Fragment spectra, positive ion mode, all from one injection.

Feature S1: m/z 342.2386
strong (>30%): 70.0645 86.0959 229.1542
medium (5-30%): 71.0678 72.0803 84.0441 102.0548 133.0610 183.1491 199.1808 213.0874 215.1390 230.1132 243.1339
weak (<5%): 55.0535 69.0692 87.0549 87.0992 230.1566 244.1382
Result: Ion C17H32N3O4+, likely [M+H]+ of C17H31N3O4; structure open. Likely class: Carboxylic acids and derivatives. (p = 1.00). Elutes at 490 s.
Peak formulas, by exact mass: m/z 69.0692 C5H9+ | m/z 70.0645 C4H8N+ | m/z 72.0803 C4H10N+ | m/z 84.0441 C4H6NO+ | m/z 86.0959 C5H12N+ | m/z 102.0548 C4H8NO2+ | m/z 133.0610 C4H9N2O3+ | m/z 183.1491 C10H19N2O+ | m/z 199.1808 C11H23N2O+ | m/z 213.0874 C9H13N2O4+ | m/z 215.1390 C10H19N2O3+ | m/z 229.1542 C11H21N2O3+ | m/z 230.1132 C9H16N3O4+ | m/z 243.1339 C11H19N2O4+ loss of C6H13N
Structure candidates for C17H31N3O4 [M+H]+, most likely first: 0.06 Pro-Ile-Ile, CCC(C)C(NC(=O)C(NC(=O)C1CCCN1)C(C)CC)C(=O)O | 0.05 diprotin A, CCC(C)C(N)C(=O)N1CCCC1C(=O)NC(C(=O)O)C(C)CC | 0.89 other

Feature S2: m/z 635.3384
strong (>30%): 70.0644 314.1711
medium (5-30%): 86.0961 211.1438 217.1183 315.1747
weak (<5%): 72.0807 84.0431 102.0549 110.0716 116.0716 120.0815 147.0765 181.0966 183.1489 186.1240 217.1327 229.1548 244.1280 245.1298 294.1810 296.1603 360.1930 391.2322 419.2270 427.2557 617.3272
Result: Ion C30H47N6O9+, likely [M+H]+ of C30H46N6O9; structure open. (p = 0.76). Elutes at 490 s.
Peak formulas, by exact mass: m/z 70.0644 C4H8N+ | m/z 86.0961 C5H12N+ | m/z 181.0966 C9H13N2O2+ | m/z 211.1438 C11H19N2O2+ | m/z 217.1183 C9H17N2O4+ | m/z 229.1548 C11H21N2O3+ | m/z 296.1603 C14H22N3O4+ | m/z 314.1711 C14H24N3O5+
Structure candidates for C30H46N6O9 [M+H]+, most likely first: 0.12 CC(C)CC(NC(=O)C1CCCN1C(=O)C1CCC(=O)N1)C(=O)N1CCCC1C(=O)N1CCCC1C(=O)NC(C(=O)O)C(C)O (in silico) | 0.88 other

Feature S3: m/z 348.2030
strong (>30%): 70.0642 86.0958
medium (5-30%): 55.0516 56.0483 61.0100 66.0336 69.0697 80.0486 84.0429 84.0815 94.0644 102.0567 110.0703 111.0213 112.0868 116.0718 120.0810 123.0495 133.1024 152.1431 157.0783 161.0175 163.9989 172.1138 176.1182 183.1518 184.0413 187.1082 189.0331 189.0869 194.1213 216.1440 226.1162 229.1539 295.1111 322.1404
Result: Small ions: 152.1431 C10H18N+, 120.0810 C8H10N+, 112.0868 C5H10N3+, 94.0644 C6H8N+, 86.0958 C5H12N+, 84.0815 C5H10N+, 80.0486 C5H6N+, 69.0697 C5H9+, 66.0336 C4H4N+. No formula scored well. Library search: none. Elutes at 490 s.

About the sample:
Organism or sample type: Pseudomonas aeruginosa
Mass spectrometer: timsTOF Pro
Method: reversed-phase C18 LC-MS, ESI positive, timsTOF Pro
Time: grown to OD600 about 2
Material: bacterial cell pellet
Extract: methanol
Strain: isolate MHH17767
Medium: LB medium
Title: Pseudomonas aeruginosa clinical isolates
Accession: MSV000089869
